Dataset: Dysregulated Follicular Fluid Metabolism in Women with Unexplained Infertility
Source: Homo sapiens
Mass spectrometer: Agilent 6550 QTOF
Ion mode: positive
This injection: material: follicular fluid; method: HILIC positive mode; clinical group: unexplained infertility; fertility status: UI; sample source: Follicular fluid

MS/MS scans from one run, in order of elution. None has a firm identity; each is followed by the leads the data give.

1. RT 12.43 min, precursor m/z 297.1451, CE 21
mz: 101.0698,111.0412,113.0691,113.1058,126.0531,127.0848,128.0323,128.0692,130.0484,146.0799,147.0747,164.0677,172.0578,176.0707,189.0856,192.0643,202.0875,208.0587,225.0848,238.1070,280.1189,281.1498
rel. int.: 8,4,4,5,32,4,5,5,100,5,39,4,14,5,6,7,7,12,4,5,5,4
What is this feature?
Ion formula probably C19H21O3+. This spectrum alone may not be enough to confirm it. Much of the strong signal is not assigned to this ion.

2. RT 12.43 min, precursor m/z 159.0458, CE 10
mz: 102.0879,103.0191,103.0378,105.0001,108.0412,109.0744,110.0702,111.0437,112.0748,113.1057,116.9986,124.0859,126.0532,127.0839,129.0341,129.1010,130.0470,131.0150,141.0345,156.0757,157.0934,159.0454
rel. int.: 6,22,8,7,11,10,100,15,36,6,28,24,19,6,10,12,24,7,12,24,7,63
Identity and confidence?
Mass differences fit H2O to 141.0345, C3H6 to 116.9986, CH4S to 111.0437. By mass alone: 111.0437 C6H7O2+, 110.0702 C5H8N3+. Often a marker: 110.0702 (histidine immonium); isomers are possible. No formula scored well. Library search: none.

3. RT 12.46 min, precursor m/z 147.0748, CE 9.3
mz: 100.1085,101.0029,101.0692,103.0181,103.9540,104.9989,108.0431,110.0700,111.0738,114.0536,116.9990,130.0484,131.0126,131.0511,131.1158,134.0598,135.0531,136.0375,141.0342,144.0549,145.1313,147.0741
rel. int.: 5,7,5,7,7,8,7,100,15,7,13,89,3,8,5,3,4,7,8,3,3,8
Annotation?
Mass differences fit NH3 to 130.0484. Ion formula probably C5H11N2O3+. This spectrum alone may not be enough to confirm it.

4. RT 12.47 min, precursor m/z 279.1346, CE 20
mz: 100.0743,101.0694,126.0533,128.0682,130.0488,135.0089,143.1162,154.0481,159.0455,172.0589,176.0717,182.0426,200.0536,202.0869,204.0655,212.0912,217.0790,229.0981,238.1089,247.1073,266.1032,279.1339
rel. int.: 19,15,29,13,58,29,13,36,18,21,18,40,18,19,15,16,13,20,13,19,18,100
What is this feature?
Mass differences fit CH4O to 247.1073. By mass alone: 130.0488 C5H8NO3+, 101.0694 C4H9N2O+. No formula scored well. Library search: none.

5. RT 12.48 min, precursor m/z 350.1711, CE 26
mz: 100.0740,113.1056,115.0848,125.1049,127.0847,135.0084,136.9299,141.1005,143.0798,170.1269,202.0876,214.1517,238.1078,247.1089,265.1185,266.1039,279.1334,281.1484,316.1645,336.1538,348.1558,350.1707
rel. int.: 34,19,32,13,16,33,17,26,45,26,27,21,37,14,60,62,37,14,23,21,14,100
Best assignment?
By mass alone: 170.1269 C8H16N3O+, 143.0798 C6H11N2O2+, 115.0848 C5H11N2O+, 113.1056 C6H13N2+. Formula candidates: C14H28N3O5S+, score 0.10. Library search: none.

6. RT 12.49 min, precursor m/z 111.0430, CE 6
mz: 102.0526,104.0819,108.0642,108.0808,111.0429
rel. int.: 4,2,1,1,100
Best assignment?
Ion formula probably C6H7O2+.

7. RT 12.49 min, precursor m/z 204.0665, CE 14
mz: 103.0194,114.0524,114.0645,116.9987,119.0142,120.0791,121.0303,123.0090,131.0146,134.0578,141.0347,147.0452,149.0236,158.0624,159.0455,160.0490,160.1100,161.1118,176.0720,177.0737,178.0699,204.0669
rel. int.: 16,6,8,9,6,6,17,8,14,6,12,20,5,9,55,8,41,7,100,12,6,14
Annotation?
Mass differences fit CO to 176.0720, CH3NO to 159.0455. No formula scored well. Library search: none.

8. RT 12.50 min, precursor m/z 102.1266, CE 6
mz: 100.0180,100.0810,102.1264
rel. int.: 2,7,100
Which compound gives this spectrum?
Ion formula probably C6H16N+. May be an in-source fragment.
